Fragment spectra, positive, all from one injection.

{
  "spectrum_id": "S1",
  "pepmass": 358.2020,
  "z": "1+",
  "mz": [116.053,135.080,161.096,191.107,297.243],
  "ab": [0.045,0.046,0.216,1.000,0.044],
  "ann": ["","C9H11O+","C11H13O+ loss of C10H15NO3","C12H15O2+ loss of C9H13NO2",""]
}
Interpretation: [M+NH4]+ of C21H24O4, probably Bisphenol A diglycidyl ether, CC(C)(c1ccc(OCC2CO2)cc1)c1ccc(OCC2CO2)cc1. Class: Benzene and substituted derivatives. Confidence 0.89. RT 243 s.
Possible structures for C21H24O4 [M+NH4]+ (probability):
- 89% Bisphenol A diglycidyl ether, CC(C)(c1ccc(OCC2CO2)cc1)c1ccc(OCC2CO2)cc1
- 11% other

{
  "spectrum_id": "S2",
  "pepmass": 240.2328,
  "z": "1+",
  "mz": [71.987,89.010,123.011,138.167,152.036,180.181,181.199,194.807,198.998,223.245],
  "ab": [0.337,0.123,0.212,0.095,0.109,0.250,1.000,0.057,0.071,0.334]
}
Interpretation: Ion formula probably C15H30NO+. This scan alone may not settle the call. Much of the strong signal is not assigned to this ion. RT 276 s.

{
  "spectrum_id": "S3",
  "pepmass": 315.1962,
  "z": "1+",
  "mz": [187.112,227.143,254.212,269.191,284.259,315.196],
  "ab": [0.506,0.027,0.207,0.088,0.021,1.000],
  "ann": ["C13H15O+ loss of C7H12O2","C16H19O+ loss of C4H8O2","","C19H25O+ loss of CH2O2","","C20H27O3+ precursor"]
}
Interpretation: [M+H]+ of C20H26O3, probably CC(C)c1ccc2c(c1)C(=O)CC1C(C)(C(=O)O)CCCC21C. Class: Prenol lipids. Confidence 0.71. RT 214 s.
Possible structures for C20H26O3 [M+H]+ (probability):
- 71% CC(C)c1ccc2c(c1)C(=O)CC1C(C)(C(=O)O)CCCC21C
- 6% CC(C)c1ccc2c(c1)CC(=O)C1C(C)(C(=O)O)CCCC21C
- 4% CC(C)c1ccc2c(c1)C(=O)CC1C(C)(OC=O)CCCC21C
- 3% CC(C)c1ccc2c(c1)C(=O)CC1(C)C(C(=O)O)CCCC21C
- 16% other

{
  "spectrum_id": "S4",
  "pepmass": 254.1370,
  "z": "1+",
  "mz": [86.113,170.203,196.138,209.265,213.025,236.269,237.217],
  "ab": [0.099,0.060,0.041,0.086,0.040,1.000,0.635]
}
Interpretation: Ion formula probably C11H21NNaO4+. This ion alone may not settle the call. Much of the strong signal is not assigned to this ion. RT 184 s.

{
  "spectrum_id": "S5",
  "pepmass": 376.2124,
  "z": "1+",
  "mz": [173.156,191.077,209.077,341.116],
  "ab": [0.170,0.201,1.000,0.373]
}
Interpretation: Ion formula probably C21H30NO5+. Much of the strong signal is not assigned to this ion. RT 190 s.

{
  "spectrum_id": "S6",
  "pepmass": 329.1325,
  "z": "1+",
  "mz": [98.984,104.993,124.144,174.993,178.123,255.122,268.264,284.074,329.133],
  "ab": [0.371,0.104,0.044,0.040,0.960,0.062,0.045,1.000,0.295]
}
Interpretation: Tentative formulas, best first: C12H22N2NaO7+ 0.27. Neutral losses: C2H7N to 284.074. RT 268 s.

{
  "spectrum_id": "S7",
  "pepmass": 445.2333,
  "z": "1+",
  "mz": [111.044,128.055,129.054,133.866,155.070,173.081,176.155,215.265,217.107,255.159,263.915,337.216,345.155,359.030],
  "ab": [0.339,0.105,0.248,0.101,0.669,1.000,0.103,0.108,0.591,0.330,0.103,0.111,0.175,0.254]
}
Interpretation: Tentative formulas, best first: C24H33N2O6+ 0.28. Low-mass fragments fit 173.081 C8H13O4+, 155.070 C8H11O3+, 129.054 C6H9O3+, 111.044 C6H7O2+. RT 215 s.

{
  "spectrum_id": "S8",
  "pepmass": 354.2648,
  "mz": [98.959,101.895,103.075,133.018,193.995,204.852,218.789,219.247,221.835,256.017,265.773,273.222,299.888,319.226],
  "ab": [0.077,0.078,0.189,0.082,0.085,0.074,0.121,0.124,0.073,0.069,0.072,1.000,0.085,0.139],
  "ann": ["","","C5H11O2+","","","","","","","","","C19H29O+ loss of CH7NO3","",""]
}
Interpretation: Ion formula probably C20H36NO4+. Confidence 0.76. RT 237 s.

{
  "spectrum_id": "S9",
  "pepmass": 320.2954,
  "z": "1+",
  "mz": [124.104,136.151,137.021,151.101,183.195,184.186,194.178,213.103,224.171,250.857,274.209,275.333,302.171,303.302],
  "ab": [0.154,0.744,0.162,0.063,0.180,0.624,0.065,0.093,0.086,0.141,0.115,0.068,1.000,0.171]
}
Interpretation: Ion formula probably C21H38NO+. This scan alone may not settle the call. Much of the strong signal is not assigned to this ion. RT 246 s.

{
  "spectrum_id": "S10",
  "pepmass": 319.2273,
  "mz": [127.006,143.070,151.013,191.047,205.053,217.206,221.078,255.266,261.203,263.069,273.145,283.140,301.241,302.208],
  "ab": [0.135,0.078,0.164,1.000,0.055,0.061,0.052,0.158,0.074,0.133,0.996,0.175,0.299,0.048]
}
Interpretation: Ion formula C20H31O3+; adduct and structure open. This scan alone may not settle the call. Much of the strong signal is not assigned to this ion. RT 282 s.

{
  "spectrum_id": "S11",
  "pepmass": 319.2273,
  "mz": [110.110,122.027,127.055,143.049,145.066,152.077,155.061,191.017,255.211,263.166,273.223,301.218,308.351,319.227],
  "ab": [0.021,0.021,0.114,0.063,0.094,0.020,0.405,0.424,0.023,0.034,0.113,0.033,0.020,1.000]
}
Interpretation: Ion C20H31O3+, likely [M+H]+ of C20H30O3; structure open. RT 281 s.

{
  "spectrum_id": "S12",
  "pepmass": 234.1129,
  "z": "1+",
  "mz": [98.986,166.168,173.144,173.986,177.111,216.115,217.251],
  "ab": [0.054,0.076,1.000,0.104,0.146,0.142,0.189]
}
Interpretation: Ion formula C13H16NO3+; adduct and structure open. This scan alone may not settle the call. Much of the strong signal is not assigned to this ion. RT 200 s.

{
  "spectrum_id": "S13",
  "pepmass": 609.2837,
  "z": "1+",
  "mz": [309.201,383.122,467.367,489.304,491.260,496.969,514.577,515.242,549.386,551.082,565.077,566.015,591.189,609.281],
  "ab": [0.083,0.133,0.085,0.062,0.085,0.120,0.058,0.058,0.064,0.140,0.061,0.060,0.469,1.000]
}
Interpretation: Ion formula C36H42NaO7+; adduct and structure open. This ion alone may not settle the call. RT 252 s.

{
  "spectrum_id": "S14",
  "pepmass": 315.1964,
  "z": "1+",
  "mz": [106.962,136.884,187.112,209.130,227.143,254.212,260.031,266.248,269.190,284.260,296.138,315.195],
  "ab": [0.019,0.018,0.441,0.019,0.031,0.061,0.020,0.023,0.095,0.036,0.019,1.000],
  "ann": ["","","C13H15O+ loss of C7H12O2","","C16H19O+ loss of C4H8O2","","","","C19H25O+ loss of CH2O2","","","C20H27O3+ precursor"]
}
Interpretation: [M+H]+ of C20H26O3; a weak lead is CC(C)c1ccc2c(c1)C(=O)CC1C(C)(C(=O)O)CCCC21C or something close to it. This scan alone may not settle the call. Confidence 0.55. RT 236 s.
Possible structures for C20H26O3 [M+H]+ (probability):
- 46% CC(C)c1ccc2c(c1)C(=O)CC1C(C)(C(=O)O)CCCC21C
- 3% CCc1c(C)ccc2c1C(=O)CC1C(C)(C(=O)O)CCCC21C
- 51% other

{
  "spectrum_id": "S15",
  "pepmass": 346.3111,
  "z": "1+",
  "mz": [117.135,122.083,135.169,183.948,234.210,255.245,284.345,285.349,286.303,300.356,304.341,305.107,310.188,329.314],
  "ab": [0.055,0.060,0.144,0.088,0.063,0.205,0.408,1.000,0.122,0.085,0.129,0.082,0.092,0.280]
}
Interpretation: Ion formula C23H40NO+; adduct and structure open. This scan alone may not settle the call. Much of the strong signal is not assigned to this ion. RT 231 s.

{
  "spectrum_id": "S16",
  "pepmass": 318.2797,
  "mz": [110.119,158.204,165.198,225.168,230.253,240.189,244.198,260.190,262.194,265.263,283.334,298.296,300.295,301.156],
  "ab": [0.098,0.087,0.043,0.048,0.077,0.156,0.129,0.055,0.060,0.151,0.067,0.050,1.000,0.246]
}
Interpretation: Ion formula probably C21H36NO+. Much of the strong signal is not assigned to this ion. RT 210 s.

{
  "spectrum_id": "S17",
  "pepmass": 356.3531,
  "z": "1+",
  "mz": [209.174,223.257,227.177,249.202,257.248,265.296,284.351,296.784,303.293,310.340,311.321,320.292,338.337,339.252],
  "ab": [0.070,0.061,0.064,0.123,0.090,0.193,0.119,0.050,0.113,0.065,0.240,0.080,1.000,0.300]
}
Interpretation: Ion formula probably C22H46NO2+. Much of the strong signal is not assigned to this ion. RT 265 s.

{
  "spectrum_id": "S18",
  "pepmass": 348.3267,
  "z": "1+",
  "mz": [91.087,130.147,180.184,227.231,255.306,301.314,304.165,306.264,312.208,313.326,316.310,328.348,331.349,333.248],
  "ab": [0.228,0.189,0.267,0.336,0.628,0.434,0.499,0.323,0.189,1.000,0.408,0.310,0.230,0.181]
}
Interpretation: Ion formula probably C23H42NO+. This scan alone may not settle the call. Much of the strong signal is not assigned to this ion. RT 245 s.

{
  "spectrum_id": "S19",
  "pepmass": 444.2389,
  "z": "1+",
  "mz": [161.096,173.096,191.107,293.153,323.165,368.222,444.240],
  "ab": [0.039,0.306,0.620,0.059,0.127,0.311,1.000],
  "ann": ["C11H13O+","C12H13O+","C12H15O2+","","C21H23O3+ loss of C4H11NO3","C23H30NO3+ loss of C2H4O3","C25H34NO6+ precursor"]
}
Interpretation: Ion formula probably C25H34NO6+. Confidence 0.73. RT 270 s.

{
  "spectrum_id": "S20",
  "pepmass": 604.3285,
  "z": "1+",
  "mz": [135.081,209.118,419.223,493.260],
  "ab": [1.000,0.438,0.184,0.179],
  "ann": ["C9H11O+","C12H17O3+","C27H31O4+ loss of C9H15NO3","C30H37O6+ loss of C6H9NO"]
}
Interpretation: [M+NH4]+ of C36H42O7, probably CC(C)(c1ccc(O)cc1)c1ccc(OCC(O)COc2ccc(C(C)(C)c3ccc(OCC(O)CO)cc3)cc2)cc1. Class: Benzene and substituted derivatives. Confidence 0.75. RT 251 s.
Possible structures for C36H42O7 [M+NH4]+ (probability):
- 75% CC(C)(c1ccc(O)cc1)c1ccc(OCC(O)COc2ccc(C(C)(C)c3ccc(OCC(O)CO)cc3)cc2)cc1
- 4% CC(C)(c1ccc(OCC(O)CO)cc1)c1ccc(Oc2ccc(C(C)(C)c3ccc(OCC(O)CO)cc3)cc2)cc1
- 21% other

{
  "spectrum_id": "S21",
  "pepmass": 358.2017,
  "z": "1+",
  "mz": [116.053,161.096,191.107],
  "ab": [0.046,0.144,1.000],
  "ann": ["","C11H13O+ loss of C10H15NO3","C12H15O2+ loss of C9H13NO2"]
}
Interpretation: [M+NH4]+ of C21H24O4, probably Bisphenol A diglycidyl ether, CC(C)(c1ccc(OCC2CO2)cc1)c1ccc(OCC2CO2)cc1. Confidence 0.88. RT 233 s.
Possible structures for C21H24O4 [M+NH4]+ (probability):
- 88% Bisphenol A diglycidyl ether, CC(C)(c1ccc(OCC2CO2)cc1)c1ccc(OCC2CO2)cc1
- 12% other

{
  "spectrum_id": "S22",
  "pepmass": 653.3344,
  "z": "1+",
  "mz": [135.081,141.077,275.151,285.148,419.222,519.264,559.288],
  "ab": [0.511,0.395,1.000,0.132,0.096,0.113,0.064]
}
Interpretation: Low-mass fragments fit 141.077 C5H9N4O+, 135.081 C9H11O+. RT 238 s.

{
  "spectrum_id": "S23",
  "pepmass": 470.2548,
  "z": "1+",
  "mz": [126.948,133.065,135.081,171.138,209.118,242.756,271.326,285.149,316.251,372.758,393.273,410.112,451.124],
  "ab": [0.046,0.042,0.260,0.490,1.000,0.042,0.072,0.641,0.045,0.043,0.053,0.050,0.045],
  "ann": ["","C9H9O+","C9H11O+","C10H19O2+","C12H17O3+","","","C18H21O3+ loss of C9H15NO3","","","","",""]
}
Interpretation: [M+NH4]+ of C27H32O6, probably CC(C)(c1ccc(OCC(O)CO)cc1)c1ccc(OCC(O)COc2ccccc2)cc1. Class: Benzene and substituted derivatives. Confidence 0.79. RT 236 s.
Possible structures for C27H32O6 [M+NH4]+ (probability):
- 79% CC(C)(c1ccc(OCC(O)CO)cc1)c1ccc(OCC(O)COc2ccccc2)cc1
- 21% other

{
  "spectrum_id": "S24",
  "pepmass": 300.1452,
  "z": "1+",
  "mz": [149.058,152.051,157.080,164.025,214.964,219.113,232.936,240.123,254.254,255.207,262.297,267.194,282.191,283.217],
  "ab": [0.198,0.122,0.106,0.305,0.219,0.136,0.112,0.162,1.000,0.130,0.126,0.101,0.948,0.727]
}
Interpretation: Neutral losses: C2H4O2 to 240.123. RT 195 s.

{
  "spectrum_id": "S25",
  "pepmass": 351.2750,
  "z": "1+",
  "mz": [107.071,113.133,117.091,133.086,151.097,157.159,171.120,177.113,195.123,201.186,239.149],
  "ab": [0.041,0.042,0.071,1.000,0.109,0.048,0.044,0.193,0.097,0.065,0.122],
  "ann": ["C4H11O3+","C8H17+","C6H13O2+","C6H13O3+","C6H15O4+","C10H21O+ loss of C8H18O5","","C8H17O4+ loss of C10H22O2","C8H19O5+ loss of C10H20O","C12H25O2+ loss of C6H14O4","C10H23O6+ loss of C8H16"]
}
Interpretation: Tentatively 3,6,9,12,15-Pentaoxatricosan-1-ol, CCCCCCCCOCCOCCOCCOCCOCCO (C18H38O6, [M+H]+). Class: Organooxygen compounds. Confidence 0.70. RT 288 s.
Possible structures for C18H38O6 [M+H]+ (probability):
- 70% 3,6,9,12,15-Pentaoxatricosan-1-ol, CCCCCCCCOCCOCCOCCOCCOCCO
- 30% other

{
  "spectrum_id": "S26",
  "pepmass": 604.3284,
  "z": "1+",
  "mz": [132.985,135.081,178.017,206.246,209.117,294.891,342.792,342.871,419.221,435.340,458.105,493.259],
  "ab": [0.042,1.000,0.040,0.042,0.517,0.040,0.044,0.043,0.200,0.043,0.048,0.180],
  "ann": ["","C9H11O+","","","C12H17O3+","","","","C27H31O4+ loss of C9H15NO3","","","C30H37O6+ loss of C6H9NO"]
}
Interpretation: [M+NH4]+ of C36H42O7, probably CC(C)(c1ccc(O)cc1)c1ccc(OCC(O)COc2ccc(C(C)(C)c3ccc(OCC(O)CO)cc3)cc2)cc1. Class: Benzene and substituted derivatives. Confidence 0.74. RT 240 s.
Possible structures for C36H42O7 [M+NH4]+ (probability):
- 74% CC(C)(c1ccc(O)cc1)c1ccc(OCC(O)COc2ccc(C(C)(C)c3ccc(OCC(O)CO)cc3)cc2)cc1
- 4% CC(C)(c1ccc(OCC(O)CO)cc1)c1ccc(Oc2ccc(C(C)(C)c3ccc(OCC(O)CO)cc3)cc2)cc1
- 22% other

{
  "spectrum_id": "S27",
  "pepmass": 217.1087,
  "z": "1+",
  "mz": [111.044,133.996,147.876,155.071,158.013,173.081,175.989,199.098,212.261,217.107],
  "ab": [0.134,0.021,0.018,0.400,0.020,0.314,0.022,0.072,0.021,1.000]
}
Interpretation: Neutral losses: H2O to 199.098. Low-mass fragments fit 173.081 C8H13O4+, 155.071 C8H11O3+, 111.044 C6H7O2+. RT 234 s.

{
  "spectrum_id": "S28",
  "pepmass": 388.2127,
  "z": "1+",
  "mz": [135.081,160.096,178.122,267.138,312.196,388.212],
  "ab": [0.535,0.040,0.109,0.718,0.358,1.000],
  "ann": ["C9H11O+","C7H14NO3+","C11H16NO+","C18H19O2+ loss of C4H11NO3","C20H26NO2+ loss of C2H4O3","C22H30NO5+ precursor"]
}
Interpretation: Ion formula probably C22H30NO5+. Confidence 0.60. RT 235 s.

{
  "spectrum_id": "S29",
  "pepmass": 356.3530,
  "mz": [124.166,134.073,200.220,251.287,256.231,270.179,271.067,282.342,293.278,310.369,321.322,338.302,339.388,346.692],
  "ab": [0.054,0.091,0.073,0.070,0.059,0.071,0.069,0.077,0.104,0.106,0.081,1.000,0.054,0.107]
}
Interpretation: Ion formula probably C22H46NO2+. Much of the strong signal is not assigned to this ion. RT 239 s.

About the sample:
Species: Homo sapiens
Acquired on: LTQ Orbitrap Velos
Sample: material: cells; time: 48 h; strain: HEK293T; treatment: viral protein orf9b plasmid
Project: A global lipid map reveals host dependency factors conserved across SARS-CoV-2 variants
